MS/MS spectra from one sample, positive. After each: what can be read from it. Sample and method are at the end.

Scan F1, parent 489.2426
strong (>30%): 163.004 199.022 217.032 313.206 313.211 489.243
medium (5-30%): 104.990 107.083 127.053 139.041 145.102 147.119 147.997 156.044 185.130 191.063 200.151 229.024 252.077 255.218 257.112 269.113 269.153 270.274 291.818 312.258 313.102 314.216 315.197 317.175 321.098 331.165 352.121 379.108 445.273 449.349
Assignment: Tentatively Androsterone glucuronide, CC12CCC3C(CCC4CC(OC5OC(C(=O)O)C(O)C(O)C5O)CCC43C)C1CCC2=O or a related isomer (C25H38O8, [M+Na]+). A better scan would help confirm this. tR 7.1 min. CE 15.
Ranked candidates for C25H38O8 [M+Na]+: Androsterone glucuronide, CC12CCC3C(CCC4CC(OC5OC(C(=O)O)C(O)C(O)C5O)CCC43C)C1CCC2=O: 0.57 | not listed: 0.43
Peaks: m/z 489.243 precursor | m/z 321.098 C16H17O7+ | m/z 315.197 C20H27O3+ | m/z 313.211 C19H30NaO2+ | m/z 269.113 C15H18NaO3+ | m/z 217.032 C6H10NaO7+ | m/z 145.102 C11H13+

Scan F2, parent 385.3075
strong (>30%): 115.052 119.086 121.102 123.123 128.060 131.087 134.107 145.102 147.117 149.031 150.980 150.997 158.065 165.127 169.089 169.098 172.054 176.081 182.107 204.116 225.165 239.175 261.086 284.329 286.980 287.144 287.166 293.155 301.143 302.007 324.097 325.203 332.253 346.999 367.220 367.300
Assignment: Ion formula C26H41O2+; adduct and structure open. A better scan would help confirm this. Some main peaks are unassigned, so the spectrum may be mixed. tR 6.9 min. CE 15.

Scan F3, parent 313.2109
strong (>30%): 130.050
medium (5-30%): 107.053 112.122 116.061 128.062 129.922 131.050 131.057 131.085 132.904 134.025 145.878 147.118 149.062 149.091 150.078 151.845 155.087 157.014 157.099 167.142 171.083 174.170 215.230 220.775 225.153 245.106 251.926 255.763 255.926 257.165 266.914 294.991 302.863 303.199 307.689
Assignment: Tentative composition C19H30NaO2+. Possibly formed in the source. Some main peaks are unassigned, so the spectrum may be mixed. tR 7.2 min. CE 15.

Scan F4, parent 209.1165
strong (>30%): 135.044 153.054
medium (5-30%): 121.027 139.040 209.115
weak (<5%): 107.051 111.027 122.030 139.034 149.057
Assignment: Ion C12H17O3+, likely [M+H]+ of C12H16O3; structure open. tR 7.0 min. CE 15.
Peaks: m/z 209.115 precursor | m/z 153.054 C8H9O3+ loss of C4H8 | m/z 139.040 C7H7O3+ loss of C5H10 | m/z 135.044 C8H7O2+ loss of C4H10O | m/z 121.027 C7H5O2+ loss of C5H12O

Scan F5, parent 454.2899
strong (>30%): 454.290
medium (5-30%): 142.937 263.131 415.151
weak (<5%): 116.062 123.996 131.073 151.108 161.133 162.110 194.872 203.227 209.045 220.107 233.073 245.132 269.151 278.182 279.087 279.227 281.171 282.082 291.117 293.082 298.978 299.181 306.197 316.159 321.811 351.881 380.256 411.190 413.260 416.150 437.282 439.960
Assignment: Fragments with one fitting formula: 161.133 C12H17+. tR 7.0 min. CE 15.

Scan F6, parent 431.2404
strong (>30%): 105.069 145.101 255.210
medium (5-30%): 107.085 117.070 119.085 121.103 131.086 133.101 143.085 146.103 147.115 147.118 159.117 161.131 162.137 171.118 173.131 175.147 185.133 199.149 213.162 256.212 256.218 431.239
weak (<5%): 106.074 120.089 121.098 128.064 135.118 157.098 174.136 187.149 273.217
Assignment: [M+H-2H2O]+ of C25H38O8; probably Androsterone glucuronide, CC12CCC3C(CCC4CC(OC5OC(C(=O)O)C(O)C(O)C5O)CCC43C)C1CCC2=O or a near isomer. Likely class: Steroids and steroid derivatives. tR 7.1 min. CE 15.
Ranked candidates for C25H38O8 [M+H-2H2O]+: Androsterone glucuronide, CC12CCC3C(CCC4CC(OC5OC(C(=O)O)C(O)C(O)C5O)CCC43C)C1CCC2=O: 0.80 | 5alpha-dihydrotestosterone 17-O-(beta-glucuronate), CC12CCC(=O)CC1CCC1C2CCC2(C)C(OC3OC(C(=O)O)C(O)C(O)C3O)CCC12: 0.06 | not listed: 0.14
Peaks: m/z 431.239 precursor | m/z 255.210 C19H27+ | m/z 199.149 C15H19+ | m/z 185.133 C14H17+ | m/z 175.147 C13H19+ | m/z 173.131 C13H17+ | m/z 171.118 C13H15+ | m/z 159.117 C12H15+ | m/z 147.118 C11H15+ | m/z 145.101 C11H13+ | m/z 143.085 C11H11+ | m/z 133.101 C10H13+ | m/z 131.086 C10H11+ | m/z 119.085 C9H11+ | m/z 117.070 C9H9+ | m/z 107.085 C8H11+ | m/z 105.069 C8H9+

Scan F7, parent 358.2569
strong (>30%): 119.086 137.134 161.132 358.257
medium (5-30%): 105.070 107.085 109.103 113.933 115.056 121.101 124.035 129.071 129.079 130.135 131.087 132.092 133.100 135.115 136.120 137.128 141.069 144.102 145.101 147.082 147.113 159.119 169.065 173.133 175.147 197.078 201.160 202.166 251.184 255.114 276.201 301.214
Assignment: Ion C19H36NO5+, likely [M+H]+ of C19H35NO5; structure open. A better scan would help confirm this. tR 6.9 min. CE 15.
Peaks: m/z 358.257 precursor | m/z 251.184 C12H27O5+ | m/z 173.133 C13H17+ | m/z 169.065 C12H9O+ | m/z 161.132 C12H17+ | m/z 145.101 C11H13+ | m/z 144.102 C7H14NO2+ | m/z 141.069 C11H9+ | m/z 137.134 C10H17+ | m/z 129.071 C10H9+ | m/z 121.101 C9H13+ | m/z 119.086 C9H11+ | m/z 115.056 C9H7+ | m/z 109.103 C8H13+ | m/z 107.085 C8H11+ | m/z 105.070 C8H9+

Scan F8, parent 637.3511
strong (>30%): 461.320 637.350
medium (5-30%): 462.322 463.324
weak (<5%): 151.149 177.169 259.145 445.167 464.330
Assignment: Tentative composition C32H54NaO11+. A better scan would help confirm this. tR 6.9 min. CE 15.

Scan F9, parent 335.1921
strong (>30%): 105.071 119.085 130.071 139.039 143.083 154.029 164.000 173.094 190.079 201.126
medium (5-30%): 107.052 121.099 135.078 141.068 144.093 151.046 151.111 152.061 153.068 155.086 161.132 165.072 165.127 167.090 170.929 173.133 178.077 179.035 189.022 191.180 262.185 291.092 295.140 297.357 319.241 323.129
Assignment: Fragments with one fitting formula: 161.132 C12H17+, 155.086 C12H11+, 105.071 C8H9+. tR 7.2 min. CE 15.

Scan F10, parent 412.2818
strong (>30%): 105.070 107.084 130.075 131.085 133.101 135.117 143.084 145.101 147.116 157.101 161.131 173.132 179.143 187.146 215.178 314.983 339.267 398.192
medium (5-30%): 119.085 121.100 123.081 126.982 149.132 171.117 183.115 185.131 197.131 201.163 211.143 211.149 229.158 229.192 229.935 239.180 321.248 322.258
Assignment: Tentative composition C26H38NO3+. A better scan would help confirm this. tR 6.9 min. CE 15.
Peaks: m/z 339.267 C24H35O+ loss of C2H3NO2 | m/z 239.180 C18H23+ | m/z 229.158 C16H21O+ | m/z 215.178 C16H23+ | m/z 211.149 C16H19+ | m/z 201.163 C15H21+ | m/z 197.131 C15H17+ | m/z 185.131 C14H17+ | m/z 179.143 C12H19O+ | m/z 173.132 C13H17+ | m/z 171.117 C13H15+ | m/z 157.101 C12H13+ | m/z 149.132 C11H17+ | m/z 147.116 C11H15+ | m/z 145.101 C11H13+ | m/z 135.117 C10H15+ | m/z 133.101 C10H13+ | m/z 131.085 C10H11+ | m/z 123.081 C8H11O+ | m/z 121.100 C9H13+ | m/z 119.085 C9H11+ | m/z 105.070 C8H9+

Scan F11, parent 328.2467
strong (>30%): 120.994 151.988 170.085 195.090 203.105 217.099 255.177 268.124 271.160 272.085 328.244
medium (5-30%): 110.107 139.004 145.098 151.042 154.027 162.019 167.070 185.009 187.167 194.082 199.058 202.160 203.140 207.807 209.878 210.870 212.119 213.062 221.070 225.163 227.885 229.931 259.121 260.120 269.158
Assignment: Unknown. tR 7.1 min. CE 15.

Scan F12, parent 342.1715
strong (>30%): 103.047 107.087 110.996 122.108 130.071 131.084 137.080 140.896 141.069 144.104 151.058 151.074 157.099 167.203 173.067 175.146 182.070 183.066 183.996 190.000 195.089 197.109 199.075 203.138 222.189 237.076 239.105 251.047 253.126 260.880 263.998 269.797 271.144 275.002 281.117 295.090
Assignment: Tentative composition C17H28NO4S+. A better scan would help confirm this. Some main peaks are unassigned, so the spectrum may be mixed. tR 6.9 min. CE 15.

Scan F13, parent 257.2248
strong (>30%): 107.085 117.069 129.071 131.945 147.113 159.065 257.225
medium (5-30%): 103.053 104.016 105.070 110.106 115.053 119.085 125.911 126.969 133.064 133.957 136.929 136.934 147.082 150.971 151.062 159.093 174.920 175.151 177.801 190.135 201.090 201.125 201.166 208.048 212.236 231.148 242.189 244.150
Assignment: Ion formula C19H29+; adduct and structure open. A better scan would help confirm this. Some main peaks are unassigned, so the spectrum may be mixed. tR 7.0 min. CE 15.

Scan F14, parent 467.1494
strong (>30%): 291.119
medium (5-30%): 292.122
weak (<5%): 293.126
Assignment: Tentative composition C20H28NaO11+. tR 7.0 min. CE 15.
Peaks: m/z 291.119 C14H20NaO5+

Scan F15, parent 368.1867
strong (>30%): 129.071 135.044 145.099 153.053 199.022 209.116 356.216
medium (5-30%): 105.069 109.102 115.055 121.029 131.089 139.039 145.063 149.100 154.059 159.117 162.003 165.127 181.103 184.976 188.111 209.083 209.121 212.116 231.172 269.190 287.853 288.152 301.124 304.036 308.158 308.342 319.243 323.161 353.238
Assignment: Fragments with one fitting formula: 129.071 C10H9+, 115.055 C9H7+, 109.102 C8H13+. tR 7.1 min. CE 15.

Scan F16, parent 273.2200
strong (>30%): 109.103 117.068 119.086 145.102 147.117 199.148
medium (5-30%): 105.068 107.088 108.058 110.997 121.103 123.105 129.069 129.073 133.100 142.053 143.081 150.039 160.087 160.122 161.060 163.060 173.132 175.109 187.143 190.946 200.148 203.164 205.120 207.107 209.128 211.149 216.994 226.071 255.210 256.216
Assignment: Tentative composition C19H29O+. Some main peaks are unassigned, so the spectrum may be mixed. tR 7.1 min. CE 15.

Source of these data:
MS platform: Waters SYNAPT G2-S
